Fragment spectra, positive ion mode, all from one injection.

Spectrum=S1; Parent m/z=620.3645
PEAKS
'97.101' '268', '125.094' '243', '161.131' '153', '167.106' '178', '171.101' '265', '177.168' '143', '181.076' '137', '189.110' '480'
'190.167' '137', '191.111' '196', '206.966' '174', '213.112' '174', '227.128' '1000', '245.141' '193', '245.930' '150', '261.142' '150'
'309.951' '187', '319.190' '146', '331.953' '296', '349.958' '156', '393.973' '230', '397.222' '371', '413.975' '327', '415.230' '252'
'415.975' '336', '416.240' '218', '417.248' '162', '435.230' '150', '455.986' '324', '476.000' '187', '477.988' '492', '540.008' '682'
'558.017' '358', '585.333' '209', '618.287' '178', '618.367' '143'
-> Best ion formula, uncertain: C30H54NO12+. Retention 5.7 min.

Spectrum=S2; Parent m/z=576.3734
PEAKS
'93.069' '48' C7H9+, '97.101' '48' C7H13+, '107.086' '81' C8H11+, '124.080' '52', '125.096' '400' C8H13O+, '126.102' '51', '127.111' '129' C8H15O+, '133.099' '61'
'135.080' '59' C9H11O+, '135.118' '50', '153.092' '116' C9H13O2+, '161.135' '63', '171.100' '187', '177.164' '67' C13H21+, '189.112' '356' C9H17O4+, '190.115' '115'
'201.143' '53', '201.164' '57' C15H21+, '213.112' '69' C11H17O4+, '227.127' '1000' C12H19O4+, '228.133' '188', '245.138' '75' C12H21O5+, '294.838' '49', '331.189' '54'
'353.236' '70', '354.230' '54' C19H32NO5+, '371.243' '463' C20H35O6+, '372.242' '158', '373.251' '77', '397.220' '325', '398.226' '68', '415.231' '294' C21H35O8+ loss of C8H19NO2
'416.234' '69', '541.333' '228', '542.339' '96', '573.399' '117'
-> Best ion formula, uncertain: C29H54NO10+. Retention 6.3 min.

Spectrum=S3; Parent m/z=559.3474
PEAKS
'93.069' '58' C7H9+, '97.102' '223' C7H13+, '107.084' '53', '109.102' '88', '125.095' '353' C8H13O+, '126.099' '97', '127.110' '183', '133.104' '101'
'135.082' '49', '143.106' '82' C8H15O2+, '151.110' '57', '153.056' '40', '153.092' '132' C9H13O2+, '171.101' '302' C9H15O3+, '172.103' '43', '175.109' '53'
'177.109' '75', '189.112' '665' C9H17O4+, '190.116' '71', '201.150' '49' C11H21O3+, '209.118' '47' C12H17O3+, '227.127' '1000' C12H19O4+, '228.129' '191', '245.139' '144' C12H21O5+
'246.142' '62', '353.235' '74' C20H33O5+, '371.241' '671' C20H35O6+ loss of C9H16O4, '372.246' '94', '379.211' '52', '397.222' '544' C21H33O7+ loss of C8H18O3, '398.220' '75', '415.229' '267'
'416.229' '59', '541.340' '151' C29H49O9+ loss of H2O, '557.328' '59', '559.355' '53'
-> Best ion formula, uncertain: C29H51O10+. Retention 6.3 min.

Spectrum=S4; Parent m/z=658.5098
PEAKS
'85.102' '84', '87.045' '191' C4H7O2+, '89.059' '285' C4H9O2+, '97.092' '92', '107.085' '158' C8H11+, '109.102' '80' C8H13+, '111.117' '207' C8H15+, '117.091' '81' C6H13O2+
'125.095' '109', '125.133' '216' C9H17+, '133.087' '1000', '134.088' '92', '141.165' '81', '175.098' '105' C8H15O4+, '177.112' '446', '178.115' '100'
'183.208' '178', '189.115' '95', '221.137' '185', '227.128' '157' C12H19O4+, '227.234' '119', '241.202' '122', '271.261' '136', '283.263' '426'
'284.267' '138', '309.190' '84' C14H29O7+, '311.296' '101', '315.288' '155' C19H39O3+, '393.217' '73', '397.228' '158', '415.238' '88', '459.279' '265' C20H43O11+ loss of C13H29N
'560.325' '107', '641.483' '303' C33H69O11+ loss of NH3, '642.488' '76', '658.507' '263' C33H72NO11+ precursor
-> [M+NH4]+ of C33H68O11; a weak lead is C13-Alcohol-10-ethoxylate, CCCCCCCCCCCCCOCCOCCOCCOCCOCCOCCOCCOCCOCCOCCO or something close to it. Retention 6.5 min.
Structure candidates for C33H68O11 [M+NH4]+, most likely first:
  C13-Alcohol-10-ethoxylate, CCCCCCCCCCCCCOCCOCCOCCOCCOCCOCCOCCOCCOCCOCCO 0.36
  CC(C)CCCCCCCCCCOCCOCCOCCOCCOCCOCCOCCOCCOCCOCCO 0.05
  CCCCCCCCCCCC(C)OCCOCCOCCOCCOCCOCCOCCOCCOCCOCCO 0.04
  other 0.55

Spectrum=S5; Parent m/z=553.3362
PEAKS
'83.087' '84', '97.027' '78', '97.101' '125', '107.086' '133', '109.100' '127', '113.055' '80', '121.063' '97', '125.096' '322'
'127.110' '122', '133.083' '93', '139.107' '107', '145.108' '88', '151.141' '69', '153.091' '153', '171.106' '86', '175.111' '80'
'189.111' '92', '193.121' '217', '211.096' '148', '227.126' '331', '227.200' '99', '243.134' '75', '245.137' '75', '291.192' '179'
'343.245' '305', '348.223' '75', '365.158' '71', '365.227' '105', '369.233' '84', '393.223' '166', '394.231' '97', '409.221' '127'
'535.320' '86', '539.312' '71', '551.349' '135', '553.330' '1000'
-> By mass alone: 107.086 C8H11+, 97.101 C7H13+. Retention 6.2 min.

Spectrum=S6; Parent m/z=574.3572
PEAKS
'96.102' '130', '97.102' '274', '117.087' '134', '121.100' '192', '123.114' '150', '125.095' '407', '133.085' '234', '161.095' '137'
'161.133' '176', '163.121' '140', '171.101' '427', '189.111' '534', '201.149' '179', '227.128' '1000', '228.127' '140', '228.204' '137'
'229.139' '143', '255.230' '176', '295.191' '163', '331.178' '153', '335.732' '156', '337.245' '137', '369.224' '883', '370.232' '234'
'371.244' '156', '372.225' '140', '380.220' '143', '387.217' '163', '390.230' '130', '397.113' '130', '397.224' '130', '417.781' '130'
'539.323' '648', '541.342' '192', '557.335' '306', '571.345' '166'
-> By mass alone: 161.133 C12H17+, 121.100 C9H13+, 97.102 C7H13+. Retention 6.3 min.

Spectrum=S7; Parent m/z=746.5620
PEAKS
'89.060' '326' C4H9O2+, '111.118' '183' C8H15+, '113.132' '63' C8H17+, '115.076' '68' C6H11O2+, '117.090' '192' C6H13O2+, '125.093' '80', '131.068' '64', '133.086' '1000'
'134.089' '135', '155.104' '65', '166.093' '69', '177.111' '745', '178.117' '94', '183.210' '348', '184.214' '64', '189.112' '89' C9H17O4+
'211.090' '93', '219.122' '94' C10H19O5+, '221.140' '98', '227.127' '253' C12H19O4+, '239.150' '85' C10H23O6+, '265.163' '89', '283.174' '93' C12H27O7+, '283.262' '648'
'284.264' '187', '309.196' '83', '315.199' '68', '315.290' '110' C19H39O3+, '327.203' '67' C14H31O8+, '397.216' '64', '397.239' '123' C25H33O4+, '547.341' '77'
'729.530' '196', '730.535' '150' C36H76NO13+ loss of CH4, '744.438' '71', '746.559' '412' C37H80NO13+ precursor
-> [M+NH4]+ of C37H76O13; a weak lead is CCCCCCCCCCCCCOCCOCCOCCOCCOCCOCCOCCOCCOCCOCCOCCOCCO or something close to it. Retention 6.6 min.
Structure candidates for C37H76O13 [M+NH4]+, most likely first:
  CCCCCCCCCCCCCOCCOCCOCCOCCOCCOCCOCCOCCOCCOCCOCCOCCO 0.36
  CC(C)CCCCCCCCCCOCCOCCOCCOCCOCCOCCOCCOCCOCCOCCOCCOCCO 0.07
  CCCCCCC(CCCCC)COCCOCCOCCOCCOCCOCCOCCOCCOCCOCCOCCOCCO 0.04
  other 0.53

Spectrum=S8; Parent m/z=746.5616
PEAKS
'87.044' '93' C4H7O2+, '89.060' '213' C4H9O2+, '117.093' '55', '133.086' '435', '134.089' '63', '159.101' '40' C8H15O3+, '166.088' '75', '171.101' '44' C9H15O3+
'175.098' '71', '177.112' '417', '178.114' '47', '179.096' '41', '183.210' '43' C13H27+, '189.112' '67' C9H17O4+, '199.093' '74', '210.118' '43'
'221.138' '154', '227.129' '116' C12H19O4+, '227.235' '65', '239.149' '83' C10H23O6+, '245.139' '76' C12H21O5+, '265.165' '84' C12H25O6+, '283.172' '100', '283.262' '1000'
'284.266' '186', '309.195' '47', '315.289' '78' C19H39O3+, '327.200' '69' C14H31O8+, '349.181' '69', '377.214' '44', '421.236' '57', '525.287' '55'
'683.377' '43', '729.535' '104' C37H77O13+ loss of NH3, '730.536' '94' C36H76NO13+ loss of CH4, '746.559' '314' C37H80NO13+ precursor
-> [M+NH4]+ of C37H76O13; a weak lead is CCCCCCCCCCCCCOCCOCCOCCOCCOCCOCCOCCOCCOCCOCCOCCOCCO or something close to it. Likely class: Organooxygen compounds. Retention 6.5 min.
Structure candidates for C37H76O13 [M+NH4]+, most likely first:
  CCCCCCCCCCCCCOCCOCCOCCOCCOCCOCCOCCOCCOCCOCCOCCOCCO 0.36
  CC(C)CCCCCCCCCCOCCOCCOCCOCCOCCOCCOCCOCCOCCOCCOCCOCCO 0.07
  CCCCCCC(CCCCC)COCCOCCOCCOCCOCCOCCOCCOCCOCCOCCOCCOCCO 0.04
  other 0.53

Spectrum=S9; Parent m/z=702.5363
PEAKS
'87.042' '135', '89.059' '519' C4H9O2+, '95.046' '167', '97.099' '167', '127.149' '184' C9H19+, '133.086' '1000', '134.089' '137', '144.080' '156'
'151.114' '107', '157.090' '154' C11H11N+•, '177.112' '560', '183.100' '135', '188.100' '150', '189.112' '162' C9H17O4+, '193.116' '139', '205.151' '145'
'221.135' '263', '227.127' '254' C12H19O4+, '227.239' '115', '255.232' '233' C16H31O2+, '256.236' '169', '265.164' '111' C12H25O6+, '283.174' '184' C12H27O7+, '283.262' '436'
'315.292' '128' C22H37N+•, '387.242' '107', '397.219' '162', '398.250' '109', '501.321' '113', '503.307' '271' C22H47O12+ loss of C13H29N, '585.396' '109', '685.514' '237' C35H73O12+ loss of NH3
'686.511' '209', '687.513' '128', '700.439' '190', '702.532' '432' C35H76NO12+ precursor
-> Best ion formula, uncertain: C35H76NO12+. Likely class: Organooxygen compounds. Retention 6.4 min.
Structure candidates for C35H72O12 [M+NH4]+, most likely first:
  CCCCCCCCCCCCCOCCOCCOCCOCCOCCOCCOCCOCCOCCOCCOCCO 0.21
  CC(C)CCCCCCCCCCOCCOCCOCCOCCOCCOCCOCCOCCOCCOCCOCCO 0.06
  other 0.73

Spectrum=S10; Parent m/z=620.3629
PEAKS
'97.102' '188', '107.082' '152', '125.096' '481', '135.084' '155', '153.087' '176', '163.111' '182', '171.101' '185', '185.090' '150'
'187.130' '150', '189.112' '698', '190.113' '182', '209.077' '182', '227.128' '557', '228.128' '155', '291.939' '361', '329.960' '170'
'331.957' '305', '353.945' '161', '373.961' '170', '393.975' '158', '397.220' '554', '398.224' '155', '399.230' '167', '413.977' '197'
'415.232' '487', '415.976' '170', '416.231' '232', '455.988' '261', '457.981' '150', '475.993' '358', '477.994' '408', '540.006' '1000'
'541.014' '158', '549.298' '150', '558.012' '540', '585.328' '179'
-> The ion is C30H54NO12+. Much of the strong signal is not assigned to this ion. Retention 5.6 min.

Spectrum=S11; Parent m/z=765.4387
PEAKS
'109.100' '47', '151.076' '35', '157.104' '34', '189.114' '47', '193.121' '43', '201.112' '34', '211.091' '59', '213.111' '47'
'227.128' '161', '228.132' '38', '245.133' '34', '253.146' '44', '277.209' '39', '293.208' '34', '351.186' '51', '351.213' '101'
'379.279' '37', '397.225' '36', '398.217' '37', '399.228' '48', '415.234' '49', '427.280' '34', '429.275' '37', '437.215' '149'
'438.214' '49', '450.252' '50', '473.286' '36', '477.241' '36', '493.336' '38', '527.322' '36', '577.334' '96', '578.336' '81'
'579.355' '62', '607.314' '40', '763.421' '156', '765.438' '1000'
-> Unknown. Retention 5.9 min.

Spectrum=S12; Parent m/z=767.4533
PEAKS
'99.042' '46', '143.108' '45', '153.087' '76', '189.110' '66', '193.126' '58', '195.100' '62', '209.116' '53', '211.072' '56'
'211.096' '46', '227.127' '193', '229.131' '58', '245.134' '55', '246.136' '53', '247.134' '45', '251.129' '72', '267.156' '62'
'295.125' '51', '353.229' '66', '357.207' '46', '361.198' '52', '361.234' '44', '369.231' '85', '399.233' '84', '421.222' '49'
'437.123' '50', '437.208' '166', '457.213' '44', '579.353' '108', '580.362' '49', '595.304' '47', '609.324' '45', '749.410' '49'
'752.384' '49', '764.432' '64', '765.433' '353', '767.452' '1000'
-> Best ion formula, uncertain: C39H68NaO13+. Another ion of the same compound would help confirm this. Retention 5.6 min.

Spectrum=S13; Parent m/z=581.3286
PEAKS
'89.062' '60', '102.069' '51', '125.094' '49' C6H14NaO+, '133.084' '64', '151.112' '38' C10H15O+, '153.091' '45' C9H13O2+, '159.115' '52', '171.104' '44'
'177.110' '94', '179.105' '36' C9H16NaO2+, '195.123' '38' C8H19O5+, '210.116' '38', '211.094' '203' C9H16NaO4+, '212.094' '56', '227.128' '128' C12H19O4+, '228.138' '42'
'249.107' '43', '250.117' '36', '255.235' '40', '265.136' '37', '293.209' '36' C16H30NaO3+, '357.767' '51', '371.241' '80', '372.247' '54'
'372.693' '36', '393.224' '391' C20H34NaO6+ loss of C9H16O4, '394.226' '108', '395.232' '51', '415.238' '40', '423.321' '41' C27H44NaO2+ loss of C2H6O8, '437.215' '237' C21H34NaO8+ loss of C8H16O2, '438.225' '46' C21H35NaO8+•
'481.267' '51', '510.278' '36', '579.360' '56', '581.328' '1000' C29H50NaO10+ precursor
-> Best ion formula, uncertain: C29H50NaO10+. Retention 6.3 min.

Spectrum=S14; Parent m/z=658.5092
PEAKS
'87.043' '84' C4H7O2+, '89.060' '463' C4H9O2+, '111.118' '69', '117.091' '113' C6H13O2+, '121.105' '84', '123.118' '90' C9H15+, '131.070' '92' C6H11O3+, '133.086' '896'
'134.088' '166', '149.096' '107' C10H13O+, '149.133' '73' C11H17+, '155.142' '68', '173.097' '164' C12H13O+, '177.112' '554', '185.128' '99', '189.106' '94'
'221.138' '161', '223.154' '71' C10H23O5+, '227.129' '203' C12H19O4+, '239.150' '69' C10H23O6+, '265.164' '92' C12H25O6+, '283.177' '148' C12H27O7+, '283.262' '1000', '284.265' '245'
'315.288' '153' C19H39O3+, '327.202' '68' C14H31O8+, '393.203' '80', '459.275' '126', '469.325' '72', '529.317' '75', '569.315' '103', '570.304' '67'
'595.323' '71', '641.481' '154' C33H69O11+ loss of NH3, '642.488' '69', '658.512' '191' C33H72NO11+ precursor
-> [M+NH4]+ of C33H68O11; a weak lead is C13-Alcohol-10-ethoxylate, CCCCCCCCCCCCCOCCOCCOCCOCCOCCOCCOCCOCCOCCOCCO or something close to it. Retention 6.5 min.
Structure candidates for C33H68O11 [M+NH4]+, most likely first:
  C13-Alcohol-10-ethoxylate, CCCCCCCCCCCCCOCCOCCOCCOCCOCCOCCOCCOCCOCCOCCO 0.36
  CC(C)CCCCCCCCCCOCCOCCOCCOCCOCCOCCOCCOCCOCCOCCO 0.05
  CCCCCCCCCCCC(C)OCCOCCOCCOCCOCCOCCOCCOCCOCCOCCO 0.04
  other 0.55

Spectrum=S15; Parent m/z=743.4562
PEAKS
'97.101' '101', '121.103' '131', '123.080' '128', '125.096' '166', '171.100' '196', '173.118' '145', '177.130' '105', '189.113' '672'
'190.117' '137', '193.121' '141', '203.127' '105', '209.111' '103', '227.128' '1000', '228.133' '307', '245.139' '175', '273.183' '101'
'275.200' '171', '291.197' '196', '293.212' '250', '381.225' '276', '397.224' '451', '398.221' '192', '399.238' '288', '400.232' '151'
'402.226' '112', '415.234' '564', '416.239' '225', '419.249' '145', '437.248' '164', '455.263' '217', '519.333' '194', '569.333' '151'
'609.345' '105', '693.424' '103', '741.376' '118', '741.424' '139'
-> By mass alone: 173.118 C9H17O3+, 97.101 C7H13+. Retention 5.8 min.

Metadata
Organism or sample type: Homo sapiens
Instrument: maXis
Material: face skin swab
Time: lab visit
Extract: methanol 100%
Treatment: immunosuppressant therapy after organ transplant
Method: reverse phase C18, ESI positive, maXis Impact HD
Clinical group: transplant recipients, chronic illness
Side: Left
Study: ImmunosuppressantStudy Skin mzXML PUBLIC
